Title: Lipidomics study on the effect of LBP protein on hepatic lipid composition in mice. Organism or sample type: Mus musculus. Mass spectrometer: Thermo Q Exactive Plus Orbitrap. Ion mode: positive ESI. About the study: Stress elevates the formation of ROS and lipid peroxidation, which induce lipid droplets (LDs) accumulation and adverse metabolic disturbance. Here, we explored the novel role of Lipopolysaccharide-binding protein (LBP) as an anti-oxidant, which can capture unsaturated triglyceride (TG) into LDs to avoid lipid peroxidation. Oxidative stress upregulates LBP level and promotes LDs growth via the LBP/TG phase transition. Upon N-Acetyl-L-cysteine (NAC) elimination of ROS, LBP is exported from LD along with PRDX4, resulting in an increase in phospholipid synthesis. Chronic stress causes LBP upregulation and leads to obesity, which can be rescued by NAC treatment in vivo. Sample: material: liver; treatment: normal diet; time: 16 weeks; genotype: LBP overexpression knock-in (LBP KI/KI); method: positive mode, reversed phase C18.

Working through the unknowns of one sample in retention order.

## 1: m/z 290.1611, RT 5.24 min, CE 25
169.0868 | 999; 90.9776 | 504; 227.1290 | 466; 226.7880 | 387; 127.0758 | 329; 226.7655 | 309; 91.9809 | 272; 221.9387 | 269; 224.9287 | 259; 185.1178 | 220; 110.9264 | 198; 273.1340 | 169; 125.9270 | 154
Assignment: Ion formula probably C13H24NO6+. The spectrum may be mixed.

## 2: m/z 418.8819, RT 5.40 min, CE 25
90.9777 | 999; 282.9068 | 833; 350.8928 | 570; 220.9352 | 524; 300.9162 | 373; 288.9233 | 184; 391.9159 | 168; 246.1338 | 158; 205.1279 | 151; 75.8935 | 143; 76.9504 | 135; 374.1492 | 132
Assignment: Likely inorganic or metal-containing ion. (p = 0.80)

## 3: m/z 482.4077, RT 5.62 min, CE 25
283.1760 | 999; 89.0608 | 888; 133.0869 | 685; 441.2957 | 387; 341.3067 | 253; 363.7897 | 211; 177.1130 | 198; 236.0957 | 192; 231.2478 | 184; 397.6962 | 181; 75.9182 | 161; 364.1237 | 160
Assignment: Ion formula probably C25H56NO7+. This spectrum alone may not be enough to confirm it.

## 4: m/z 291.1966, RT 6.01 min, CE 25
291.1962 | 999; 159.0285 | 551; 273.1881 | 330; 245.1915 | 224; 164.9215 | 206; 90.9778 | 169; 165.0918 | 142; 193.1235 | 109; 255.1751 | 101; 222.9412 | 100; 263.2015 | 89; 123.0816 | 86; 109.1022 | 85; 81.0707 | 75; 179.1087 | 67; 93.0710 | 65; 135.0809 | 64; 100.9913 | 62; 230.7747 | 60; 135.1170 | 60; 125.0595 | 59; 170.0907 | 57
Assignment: The ion is C18H27O3+. Another ion of the same compound would help confirm this.

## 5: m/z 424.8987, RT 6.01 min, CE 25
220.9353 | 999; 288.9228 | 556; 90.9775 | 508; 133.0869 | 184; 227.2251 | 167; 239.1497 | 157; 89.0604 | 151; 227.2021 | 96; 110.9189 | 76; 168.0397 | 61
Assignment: Fragments with one fitting formula: 133.0869 C6H13O3+, 89.0604 C4H9O2+. Often a marker: 133.0869 (polyethylene glycol unit), 89.0604 (polyethylene glycol unit); isomers are possible.

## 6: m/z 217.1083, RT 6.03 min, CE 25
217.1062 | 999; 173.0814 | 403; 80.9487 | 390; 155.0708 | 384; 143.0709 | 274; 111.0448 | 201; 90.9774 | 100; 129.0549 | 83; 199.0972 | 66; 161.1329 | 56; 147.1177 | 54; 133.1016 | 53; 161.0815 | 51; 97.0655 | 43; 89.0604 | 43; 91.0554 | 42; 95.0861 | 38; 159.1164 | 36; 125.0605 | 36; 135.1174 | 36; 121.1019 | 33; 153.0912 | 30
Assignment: Fragments with one fitting formula: 147.1177 C11H15+, 125.0605 C7H9O2+, 111.0448 C6H7O2+, 97.0655 C6H9O+, 95.0861 C7H11+, 89.0604 C4H9O2+. The spectrum may be mixed.

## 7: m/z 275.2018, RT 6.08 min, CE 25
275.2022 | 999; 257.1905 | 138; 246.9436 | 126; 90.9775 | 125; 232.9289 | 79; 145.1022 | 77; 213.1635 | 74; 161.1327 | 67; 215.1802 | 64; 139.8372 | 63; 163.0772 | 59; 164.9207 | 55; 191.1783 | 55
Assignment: Likely formula C18H26O2 ([M+H]+, ion C18H27O2+).

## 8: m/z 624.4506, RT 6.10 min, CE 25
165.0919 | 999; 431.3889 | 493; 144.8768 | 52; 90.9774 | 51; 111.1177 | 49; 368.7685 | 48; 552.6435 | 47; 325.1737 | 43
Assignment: Unassigned.

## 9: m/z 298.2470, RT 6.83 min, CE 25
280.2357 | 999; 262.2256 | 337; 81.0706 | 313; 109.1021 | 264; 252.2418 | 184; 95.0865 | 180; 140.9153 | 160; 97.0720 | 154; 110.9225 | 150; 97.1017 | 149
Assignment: The ion is C18H33O3+. What was isolated is the M+1 isotope of that ion.

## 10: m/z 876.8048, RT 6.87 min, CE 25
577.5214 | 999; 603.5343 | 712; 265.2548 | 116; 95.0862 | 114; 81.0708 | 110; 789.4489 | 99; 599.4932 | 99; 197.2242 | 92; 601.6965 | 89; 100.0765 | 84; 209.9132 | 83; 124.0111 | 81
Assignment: Ion formula probably C55H106NO6+. A better scan would help confirm this.

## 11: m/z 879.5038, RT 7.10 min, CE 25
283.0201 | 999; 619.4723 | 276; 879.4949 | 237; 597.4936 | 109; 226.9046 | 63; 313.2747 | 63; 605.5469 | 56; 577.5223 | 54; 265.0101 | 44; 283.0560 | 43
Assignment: The ion is C45H77NaO13P+.

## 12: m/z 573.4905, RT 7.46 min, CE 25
573.4894 | 999 C37H65O4+ (precursor); 313.2737 | 348; 95.0863 | 191 C7H11+; 81.0707 | 180 C6H9+; 109.1020 | 167 C8H13+; 107.0863 | 160 C8H11+; 93.0707 | 157 C7H9+; 85.1020 | 151 C6H13+; 121.1020 | 117 C9H13+; 163.1490 | 115 C12H19+; 79.0550 | 110 C6H7+; 229.2747 | 87; 83.0861 | 85 C6H11+; 97.1014 | 61 C7H13+; 343.1654 | 49; 86.0718 | 47; 386.8129 | 47
Assignment: Ion formula probably C37H65O4+. (p = 0.71)

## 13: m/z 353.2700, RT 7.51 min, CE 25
353.2725 | 999 C21H37O4+ (precursor); 95.0862 | 404 C7H11+; 81.0707 | 362 C6H9+; 279.2324 | 336; 109.1019 | 322 C8H13+; 217.0830 | 268; 293.2120 | 256; 135.1176 | 226 C10H15+; 121.1019 | 219 C9H13+; 90.9777 | 206; 251.2395 | 202 C17H31O+ (C4H6O3 lost); 141.1286 | 183 C9H17O+; 243.2129 | 181 C18H27+ (C3H10O4 lost); 169.1599 | 179 C11H21O+ (C10H16O3 lost); 230.1037 | 163; 233.2267 | 162; 83.0863 | 162 C6H11+; 80.9484 | 158; 164.9209 | 150; 99.0813 | 139 C6H11O+; 186.8863 | 138; 139.1117 | 137
Assignment: Tentatively the lipid MG 18:3 (C21H36O4, [M+H]+). (p = 0.66)

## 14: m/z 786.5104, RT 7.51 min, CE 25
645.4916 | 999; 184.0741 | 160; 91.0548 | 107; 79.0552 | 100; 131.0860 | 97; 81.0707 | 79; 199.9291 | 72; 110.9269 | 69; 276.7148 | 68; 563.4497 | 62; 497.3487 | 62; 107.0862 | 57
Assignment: The ion is C45H73NO8P+.

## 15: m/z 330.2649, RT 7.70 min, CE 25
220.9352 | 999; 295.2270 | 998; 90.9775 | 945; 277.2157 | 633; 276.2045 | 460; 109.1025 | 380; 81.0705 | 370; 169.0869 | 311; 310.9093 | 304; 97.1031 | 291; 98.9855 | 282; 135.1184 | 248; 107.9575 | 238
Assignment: The ion is C18H36NO4+. Another ion of the same compound would help confirm this.

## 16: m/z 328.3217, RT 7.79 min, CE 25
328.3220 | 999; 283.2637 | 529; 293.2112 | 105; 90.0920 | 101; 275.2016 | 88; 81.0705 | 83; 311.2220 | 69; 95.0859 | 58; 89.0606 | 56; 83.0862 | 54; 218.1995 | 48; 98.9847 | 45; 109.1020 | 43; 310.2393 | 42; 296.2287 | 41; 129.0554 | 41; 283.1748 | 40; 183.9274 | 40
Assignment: Ion formula probably C20H42NO2+. This spectrum alone may not be enough to confirm it. The spectrum may be mixed.

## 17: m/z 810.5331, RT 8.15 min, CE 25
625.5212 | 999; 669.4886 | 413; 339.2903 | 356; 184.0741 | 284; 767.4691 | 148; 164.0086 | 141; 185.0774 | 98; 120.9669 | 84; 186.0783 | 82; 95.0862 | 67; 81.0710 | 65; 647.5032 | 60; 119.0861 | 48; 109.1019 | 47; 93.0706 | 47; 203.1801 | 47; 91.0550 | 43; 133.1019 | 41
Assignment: The ion is C44H77NO10P+.

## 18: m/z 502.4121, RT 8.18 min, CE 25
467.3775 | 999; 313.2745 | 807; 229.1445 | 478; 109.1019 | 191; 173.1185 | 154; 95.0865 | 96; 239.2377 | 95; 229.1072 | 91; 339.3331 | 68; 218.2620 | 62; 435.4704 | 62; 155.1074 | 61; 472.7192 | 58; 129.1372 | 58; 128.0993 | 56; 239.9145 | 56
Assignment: Mass differences fit H2O + NH3 to 467.3775. Fragments with one fitting formula: 173.1185 C9H17O3+, 109.1019 C8H13+, 95.0865 C7H11+.

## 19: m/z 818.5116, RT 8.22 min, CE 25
184.0741 | 999; 759.4388 | 220; 162.9564 | 138 C2H5KO4P+; 818.5138 | 125 C44H78KNO8P+ (precursor); 86.0974 | 121 C5H12N+
Assignment: Tentatively the lipid PC 36:5 (C44H78NO8P, [M+K]+). Another ion of the same compound would help confirm this. (p = 0.56) The spectrum may be mixed.

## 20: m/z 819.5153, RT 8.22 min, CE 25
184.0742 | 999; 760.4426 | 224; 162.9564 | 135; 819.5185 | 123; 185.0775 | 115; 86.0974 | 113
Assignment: Mass differences fit C3H9N to 760.4426. Fragments with one fitting formula: 86.0974 C5H12N+.

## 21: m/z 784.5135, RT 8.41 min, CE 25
184.0742 | 999 C5H15NO4P+; 185.0776 | 231; 186.0786 | 87; 86.0974 | 47 C5H12N+
Assignment: Tentatively the lipid PC 34:5;O2 (C42H74NO10P, [M+H]+). (p = 0.62) The spectrum may be mixed.

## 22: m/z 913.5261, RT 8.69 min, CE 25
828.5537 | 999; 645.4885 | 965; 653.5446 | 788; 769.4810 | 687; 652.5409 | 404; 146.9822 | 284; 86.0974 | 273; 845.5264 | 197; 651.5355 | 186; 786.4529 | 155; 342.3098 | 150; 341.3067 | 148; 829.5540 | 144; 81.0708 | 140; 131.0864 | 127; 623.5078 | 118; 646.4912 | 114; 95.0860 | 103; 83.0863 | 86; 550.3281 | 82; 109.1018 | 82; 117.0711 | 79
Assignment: Fragments with one fitting formula: 131.0864 C10H11+, 117.0711 C9H9+, 109.1018 C8H13+, 95.0860 C7H11+, 86.0974 C5H12N+, 83.0863 C6H11+, 81.0708 C6H9+. Often a marker: 86.0974 (leucine or isoleucine immonium); isomers are possible.
